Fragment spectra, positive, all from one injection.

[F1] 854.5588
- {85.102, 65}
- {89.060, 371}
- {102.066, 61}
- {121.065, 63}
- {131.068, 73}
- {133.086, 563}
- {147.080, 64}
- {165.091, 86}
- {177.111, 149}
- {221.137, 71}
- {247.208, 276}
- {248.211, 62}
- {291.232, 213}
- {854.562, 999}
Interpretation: Fragments with one fitting formula: 121.065 C8H9O+, 102.066 C3H8N3O+, 89.060 C4H9O2+, 85.102 C6H13+. Often a marker: 89.060 (polyethylene glycol unit); isomers are possible. No confident formula. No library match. Retention 6.2 min.

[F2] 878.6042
- {87.044, 20}
- {89.059, 94} C4H9O2+
- {133.086, 179}
- {177.111, 66} C8H17O4+
- {221.140, 20}
- {227.201, 999} C14H27O2+
- {228.204, 154}
- {247.203, 29}
- {271.227, 19}
- {291.232, 29}
- {861.581, 32}
- {876.575, 168}
- {877.076, 164}
- {878.606, 670} C42H88NO17+ (precursor)
Interpretation: [M+NH4]+ of C42H84O17; probably CCCCCCCCCCCC(=O)OCCOCCOCCOCCOCCOCCOCCOCCOCCOCCOCCOCCOCCOCCOCCO or a near isomer. Estimated probability 0.75. Retention 6.2 min.
Ranked candidates for C42H84O17 [M+NH4]+: CCCCCCCCCCCC(=O)OCCOCCOCCOCCOCCOCCOCCOCCOCCOCCOCCOCCOCCOCCOCCO: 0.75 | none of these: 0.25

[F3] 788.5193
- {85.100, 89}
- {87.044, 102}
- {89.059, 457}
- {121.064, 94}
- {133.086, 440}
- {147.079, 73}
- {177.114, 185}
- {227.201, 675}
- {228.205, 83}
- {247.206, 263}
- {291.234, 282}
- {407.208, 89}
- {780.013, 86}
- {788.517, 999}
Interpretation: Fragments with one fitting formula: 121.064 C8H9O+, 89.059 C4H9O2+, 87.044 C4H7O2+. Often a marker: 89.059 (polyethylene glycol unit); isomers are possible. No confident formula. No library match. Retention 6.2 min.

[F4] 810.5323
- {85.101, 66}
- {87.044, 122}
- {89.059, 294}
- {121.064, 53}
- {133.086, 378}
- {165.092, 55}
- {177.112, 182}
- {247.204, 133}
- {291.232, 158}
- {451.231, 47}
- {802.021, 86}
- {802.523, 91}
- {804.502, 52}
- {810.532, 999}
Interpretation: Fragments with one fitting formula: 89.059 C4H9O2+, 87.044 C4H7O2+, 85.101 C6H13+. Often a marker: 89.059 (polyethylene glycol unit); isomers are possible. No confident formula. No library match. Retention 6.2 min.

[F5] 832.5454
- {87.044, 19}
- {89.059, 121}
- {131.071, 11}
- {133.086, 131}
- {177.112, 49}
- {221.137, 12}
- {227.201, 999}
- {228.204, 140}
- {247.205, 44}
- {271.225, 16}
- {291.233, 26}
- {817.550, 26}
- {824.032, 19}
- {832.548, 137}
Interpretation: Fragments with one fitting formula: 89.059 C4H9O2+. No confident formula. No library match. Retention 6.2 min.

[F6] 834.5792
- {89.059, 89} C4H9O2+
- {133.086, 113}
- {177.112, 44} C8H17O4+
- {221.139, 13}
- {227.201, 999} C14H27O2+
- {228.204, 150}
- {247.206, 20}
- {291.232, 17}
- {817.552, 45} C40H81O16+ loss of NH3
- {818.556, 22}
- {824.032, 13}
- {832.547, 112}
- {833.049, 100}
- {834.579, 767} C40H84NO16+ (precursor)
Interpretation: [M+NH4]+ of C40H80O16; probably CCCCCCCCCCCC(=O)OCCOCCOCCOCCOCCOCCOCCOCCOCCOCCOCCOCCOCCOCCO or a near isomer. Likely class: Fatty Acyls. Estimated probability 0.76. Retention 6.2 min.
Ranked candidates for C40H80O16 [M+NH4]+: CCCCCCCCCCCC(=O)OCCOCCOCCOCCOCCOCCOCCOCCOCCOCCOCCOCCOCCOCCO: 0.76 | none of these: 0.24

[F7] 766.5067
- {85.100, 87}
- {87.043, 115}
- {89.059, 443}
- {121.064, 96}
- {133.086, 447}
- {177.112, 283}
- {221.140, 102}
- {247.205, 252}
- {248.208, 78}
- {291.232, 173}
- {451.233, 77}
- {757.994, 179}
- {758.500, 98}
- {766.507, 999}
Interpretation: Fragments with one fitting formula: 121.064 C8H9O+, 89.059 C4H9O2+. Often a marker: 89.059 (polyethylene glycol unit); isomers are possible. No confident formula. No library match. Retention 6.2 min.

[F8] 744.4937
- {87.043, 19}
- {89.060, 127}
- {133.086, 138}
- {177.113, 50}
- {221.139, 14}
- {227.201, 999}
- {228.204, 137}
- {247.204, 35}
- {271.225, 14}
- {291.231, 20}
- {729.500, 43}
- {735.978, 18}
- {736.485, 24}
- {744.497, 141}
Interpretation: Fragments with one fitting formula: 89.060 C4H9O2+. No confident formula. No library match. Retention 6.2 min.

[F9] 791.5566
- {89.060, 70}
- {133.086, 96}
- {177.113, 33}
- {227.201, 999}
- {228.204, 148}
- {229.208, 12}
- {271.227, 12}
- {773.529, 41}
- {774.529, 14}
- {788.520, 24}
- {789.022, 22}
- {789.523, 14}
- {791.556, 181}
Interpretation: [M+NH4]+ of C38H76O15; a weak lead is CCCCCCCCCCCC(=O)OCCOCCOCCOCCOCCOCCOCCOCCOCCOCCOCCOCCOCCO or something close to it. What was isolated is the M+1 isotope of that ion. Estimated probability 0.63. Retention 6.2 min.

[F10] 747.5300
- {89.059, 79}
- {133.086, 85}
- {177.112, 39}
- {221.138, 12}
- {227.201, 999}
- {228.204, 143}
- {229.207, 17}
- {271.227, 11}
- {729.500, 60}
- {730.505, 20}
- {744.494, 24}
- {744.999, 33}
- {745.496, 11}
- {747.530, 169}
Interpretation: [M+NH4]+ of C36H72O14; a weak lead is CCCCCCCCCCCC(=O)OCCOCCOCCOCCOCCOCCOCCOCCOCCOCCOCCOCCO or something close to it. What was isolated is the M+1 isotope of that ion. Estimated probability 0.64. Retention 6.2 min.

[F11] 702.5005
- {87.044, 11}
- {89.059, 87} C4H9O2+
- {133.086, 84}
- {177.112, 38}
- {227.201, 999} C14H27O2+
- {228.205, 164}
- {229.208, 14}
- {247.206, 16}
- {685.474, 72} C34H69O13+ loss of NH3
- {686.477, 29}
- {691.952, 11}
- {700.469, 32}
- {700.972, 29}
- {702.501, 457} C34H72NO13+ (precursor)
Interpretation: [M+NH4]+ of C34H68O13; probably CCCCCCCCCCCC(=O)OCCOCCOCCOCCOCCOCCOCCOCCOCCOCCOCCO or a near isomer. Estimated probability 0.75. Retention 6.2 min.
Ranked candidates for C34H68O13 [M+NH4]+: CCCCCCCCCCCC(=O)OCCOCCOCCOCCOCCOCCOCCOCCOCCOCCOCCO: 0.75 | none of these: 0.25

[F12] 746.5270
- {87.044, 14}
- {89.059, 78} C4H9O2+
- {133.086, 103}
- {177.112, 52} C8H17O4+
- {221.139, 24}
- {227.201, 999} C14H27O2+
- {228.204, 152}
- {229.207, 15}
- {291.232, 16}
- {729.500, 71} C36H73O14+ loss of NH3
- {730.504, 27}
- {744.496, 42}
- {744.997, 39}
- {746.527, 576} C36H76NO14+ (precursor)
Interpretation: [M+NH4]+ of C36H72O14; probably CCCCCCCCCCCC(=O)OCCOCCOCCOCCOCCOCCOCCOCCOCCOCCOCCOCCO or a near isomer. Estimated probability 0.72. Retention 6.2 min.
Ranked candidates for C36H72O14 [M+NH4]+: CCCCCCCCCCCC(=O)OCCOCCOCCOCCOCCOCCOCCOCCOCCOCCOCCOCCO: 0.72 | none of these: 0.28

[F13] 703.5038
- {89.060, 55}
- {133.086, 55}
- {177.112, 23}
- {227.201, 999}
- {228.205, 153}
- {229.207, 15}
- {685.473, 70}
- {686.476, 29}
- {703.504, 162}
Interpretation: Ion C34H72NO13+, likely [M+NH4]+ of C34H68O13; structure open. What was isolated is the M+1 isotope of that ion. Estimated probability 0.76. Retention 6.2 min.

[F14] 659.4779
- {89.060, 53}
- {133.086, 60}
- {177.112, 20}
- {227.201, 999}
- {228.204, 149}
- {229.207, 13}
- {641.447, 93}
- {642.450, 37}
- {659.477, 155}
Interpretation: Fragments with one fitting formula: 89.060 C4H9O2+. Ranked ion formulas (unconfirmed): C34H67N4O6S+ (69% of fragment height). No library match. Retention 6.2 min.

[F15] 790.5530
- {89.060, 86} C4H9O2+
- {133.086, 93}
- {177.113, 35}
- {227.201, 999} C14H27O2+
- {228.205, 157}
- {229.209, 13}
- {271.228, 18}
- {729.502, 11}
- {773.527, 30}
- {774.530, 16}
- {787.513, 10}
- {788.522, 10}
- {789.020, 14}
- {790.553, 339} C38H80NO15+ (precursor)
Interpretation: [M+NH4]+ of C38H76O15; probably CCCCCCCCCCCC(=O)OCCOCCOCCOCCOCCOCCOCCOCCOCCOCCOCCOCCOCCO or a near isomer. Estimated probability 0.74. Retention 6.2 min.
Ranked candidates for C38H76O15 [M+NH4]+: CCCCCCCCCCCC(=O)OCCOCCOCCOCCOCCOCCOCCOCCOCCOCCOCCOCCOCCO: 0.74 | none of these: 0.26

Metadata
Sample origin: Homo sapiens
Mass spectrometer: maXis
Study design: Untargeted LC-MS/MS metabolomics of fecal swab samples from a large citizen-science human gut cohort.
Material: feces
Extract: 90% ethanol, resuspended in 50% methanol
Data set: AmericanGut3K dataset
